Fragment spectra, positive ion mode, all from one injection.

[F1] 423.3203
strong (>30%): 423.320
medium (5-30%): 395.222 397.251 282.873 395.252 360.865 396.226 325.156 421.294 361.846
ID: Ion formula probably C27H44NaO2+. Another ion of the same compound would help confirm this. RT = 490 s

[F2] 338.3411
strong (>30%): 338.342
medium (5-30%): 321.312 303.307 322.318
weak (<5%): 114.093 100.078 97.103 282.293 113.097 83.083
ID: Mass differences fit NH3 to 321.312. Probably FA 22:1 amide, C22H43NO, as [M+H]+. (p = 0.75). RT = 504 s

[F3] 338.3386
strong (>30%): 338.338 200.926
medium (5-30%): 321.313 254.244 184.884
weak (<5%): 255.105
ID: Mass differences fit NH3 to 321.313. Ion formula probably C22H44NO+. A better scan would help confirm this. RT = 506 s

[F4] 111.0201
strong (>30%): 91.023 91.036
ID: Ion formula probably C2H8O3P+. A better scan would help confirm this. RT = 513 s

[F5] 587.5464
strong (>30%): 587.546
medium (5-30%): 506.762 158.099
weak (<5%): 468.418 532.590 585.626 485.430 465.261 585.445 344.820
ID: The ion is C36H72N2NaO2+. Another ion of the same compound would help confirm this. RT = 514 s

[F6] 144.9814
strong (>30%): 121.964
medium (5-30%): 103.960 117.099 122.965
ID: Ion formula probably C5H2N2NaS+. A better scan would help confirm this. Some main peaks are unassigned, so the spectrum may be mixed. RT = 515 s

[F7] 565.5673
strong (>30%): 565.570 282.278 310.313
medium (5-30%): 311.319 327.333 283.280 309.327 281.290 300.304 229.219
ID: Ion formula probably C36H73N2O2+. (p = 0.57). RT = 516 s.
Chance of each structure for C36H72N2O2 [M+H]+: N-[2-(hexadecanoylamino)ethyl]octadecanamide, CCCCCCCCCCCCCCCCCC(=O)NCCNC(=O)CCCCCCCCCCCCCCC 0.21; N-[4-(hexadecanoylamino)butyl]hexadecanamide, CCCCCCCCCCCCCCCC(=O)NCCCCNC(=O)CCCCCCCCCCCCCCC 0.06; not listed 0.73

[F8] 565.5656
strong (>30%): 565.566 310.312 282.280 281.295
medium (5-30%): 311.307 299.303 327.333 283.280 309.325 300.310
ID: Likely N-[2-(hexadecanoylamino)ethyl]octadecanamide, CCCCCCCCCCCCCCCCCC(=O)NCCNC(=O)CCCCCCCCCCCCCCC or a close isomer (C36H72N2O2, [M+H]+). (p = 0.71). RT = 520 s.
Chance of each structure for C36H72N2O2 [M+H]+: N-[2-(hexadecanoylamino)ethyl]octadecanamide, CCCCCCCCCCCCCCCCCC(=O)NCCNC(=O)CCCCCCCCCCCCCCC 0.71; not listed 0.29

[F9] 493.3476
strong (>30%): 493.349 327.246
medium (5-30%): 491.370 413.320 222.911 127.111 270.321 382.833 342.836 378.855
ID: Ion formula probably C27H50NaO6+. A better scan would help confirm this. RT = 524 s

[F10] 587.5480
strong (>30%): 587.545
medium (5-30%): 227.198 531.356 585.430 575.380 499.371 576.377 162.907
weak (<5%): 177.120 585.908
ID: The ion is C36H72N2NaO2+. Another ion of the same compound would help confirm this. RT = 525 s

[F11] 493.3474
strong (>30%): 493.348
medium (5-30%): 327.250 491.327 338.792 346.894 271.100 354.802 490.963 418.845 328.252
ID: Ion formula probably C27H50NaO6+. A better scan would help confirm this. RT = 526 s

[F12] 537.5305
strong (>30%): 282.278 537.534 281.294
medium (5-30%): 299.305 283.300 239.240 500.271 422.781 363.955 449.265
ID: Tentatively N-[2-(hexadecanoylamino)ethyl]hexadecanamide, CCCCCCCCCCCCCCCC(=O)NCCNC(=O)CCCCCCCCCCCCCCC or a related isomer (C34H68N2O2, [M+H]+). Class: Fatty Acyls. (p = 0.70). RT = 530 s.
Chance of each structure for C34H68N2O2 [M+H]+: N-[2-(hexadecanoylamino)ethyl]hexadecanamide, CCCCCCCCCCCCCCCC(=O)NCCNC(=O)CCCCCCCCCCCCCCC 0.70; not listed 0.30

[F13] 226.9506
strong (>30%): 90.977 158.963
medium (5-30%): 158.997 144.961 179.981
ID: Probably not a sample metabolite as such: salt cluster ion, C3HO4F3Na3+. A better scan would help confirm this. (p = 0.95). RT = 542 s

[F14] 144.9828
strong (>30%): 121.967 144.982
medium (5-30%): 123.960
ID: The ion is C5H2N2NaS+. A better scan would help confirm this. Some main peaks are unassigned, so the spectrum may be mixed. RT = 545 s

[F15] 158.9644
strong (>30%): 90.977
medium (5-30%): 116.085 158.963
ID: Probably not a sample metabolite as such: salt cluster ion, C2H2O4Na3+. A better scan would help confirm this. (p = 0.95). RT = 546 s

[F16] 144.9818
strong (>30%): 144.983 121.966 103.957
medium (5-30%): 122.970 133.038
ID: Ion formula probably C5H2N2NaS+. A better scan would help confirm this. Some main peaks are unassigned, so the spectrum may be mixed. RT = 547 s

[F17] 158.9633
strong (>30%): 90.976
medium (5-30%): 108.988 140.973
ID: Probably not a sample metabolite as such: salt cluster ion, C2H2O4Na3+. A better scan would help confirm this. (p = 0.95). RT = 549 s

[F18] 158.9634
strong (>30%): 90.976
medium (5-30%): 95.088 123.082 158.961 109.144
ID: Probably not a sample metabolite as such: salt cluster ion, C2H2O4Na3+. A better scan would help confirm this. (p = 0.95). RT = 551 s

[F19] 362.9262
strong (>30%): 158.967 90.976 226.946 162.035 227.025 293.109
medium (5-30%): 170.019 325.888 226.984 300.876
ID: Reads as inorganic or metal-containing ion. (p = 0.80). RT = 555 s

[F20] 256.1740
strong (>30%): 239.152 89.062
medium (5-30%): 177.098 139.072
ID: Ion formula probably C10H26NO6+. A better scan would help confirm this. (p = 0.77). RT = 565 s

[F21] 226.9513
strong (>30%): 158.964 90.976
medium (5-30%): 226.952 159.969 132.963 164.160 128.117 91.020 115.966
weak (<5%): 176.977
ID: Probably not a sample metabolite as such: salt cluster ion, C3HO4F3Na3+. A better scan would help confirm this. (p = 0.95). RT = 573 s

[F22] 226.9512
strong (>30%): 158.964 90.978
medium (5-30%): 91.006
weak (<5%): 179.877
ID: Probably not a sample metabolite as such: salt cluster ion, C3HO4F3Na3+. (p = 0.97). RT = 577 s

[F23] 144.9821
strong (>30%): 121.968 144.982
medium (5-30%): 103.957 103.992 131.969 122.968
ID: Reads as inorganic or metal-containing ion. (p = 0.80). RT = 577 s

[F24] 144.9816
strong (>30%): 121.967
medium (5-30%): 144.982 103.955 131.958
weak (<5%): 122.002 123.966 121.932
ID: Reads as inorganic or metal-containing ion. (p = 0.80). RT = 578 s

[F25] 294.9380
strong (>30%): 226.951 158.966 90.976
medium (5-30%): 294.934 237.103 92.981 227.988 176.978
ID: Probably not a sample metabolite as such: salt cluster ion, C4O4F6Na3+. (p = 0.97). RT = 580 s

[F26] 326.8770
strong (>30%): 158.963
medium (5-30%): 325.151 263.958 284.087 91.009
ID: Reads as inorganic or metal-containing ion. A better scan would help confirm this. (p = 0.75). RT = 581 s

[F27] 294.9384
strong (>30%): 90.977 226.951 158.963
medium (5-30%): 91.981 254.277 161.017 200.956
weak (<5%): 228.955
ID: Reads as inorganic or metal-containing ion. (p = 0.80). RT = 581 s

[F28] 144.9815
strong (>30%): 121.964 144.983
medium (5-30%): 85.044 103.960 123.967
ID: Ion formula probably C2H7ClO3P+. Some main peaks are unassigned, so the spectrum may be mixed. RT = 583 s

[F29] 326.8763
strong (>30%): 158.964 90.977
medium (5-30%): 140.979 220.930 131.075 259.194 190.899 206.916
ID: Reads as inorganic or metal-containing ion. A better scan would help confirm this. (p = 0.74). RT = 583 s

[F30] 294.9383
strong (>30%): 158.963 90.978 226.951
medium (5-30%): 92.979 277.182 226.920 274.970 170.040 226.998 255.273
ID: Probably not a sample metabolite as such: salt cluster ion, C4O4F6Na3+. (p = 0.97). RT = 584 s

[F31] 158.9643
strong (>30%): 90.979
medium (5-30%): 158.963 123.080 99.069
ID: Probably not a sample metabolite as such: salt cluster ion, C2H2O4Na3+. A better scan would help confirm this. (p = 0.95). RT = 584 s

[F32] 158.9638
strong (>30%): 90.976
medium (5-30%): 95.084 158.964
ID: Probably not a sample metabolite as such: salt cluster ion, C2H2O4Na3+. A better scan would help confirm this. (p = 0.95). RT = 585 s

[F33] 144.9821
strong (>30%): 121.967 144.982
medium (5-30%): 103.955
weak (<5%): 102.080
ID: Ion formula probably C5H2N2NaS+. A better scan would help confirm this. Some main peaks are unassigned, so the spectrum may be mixed. RT = 585 s

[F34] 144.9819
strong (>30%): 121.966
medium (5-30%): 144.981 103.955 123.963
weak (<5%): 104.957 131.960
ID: Reads as inorganic or metal-containing ion. (p = 0.80). RT = 587 s

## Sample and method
Organism or sample type: Homo sapiens
Acquired on: maXis
Material: facial skin swab
Clinical group: healthy
Extract: ethanol-water 1:1
Method: C18 reverse phase, ESI positive, maXis
Study: Shiseido skin samples
Tags: skin, beauty products
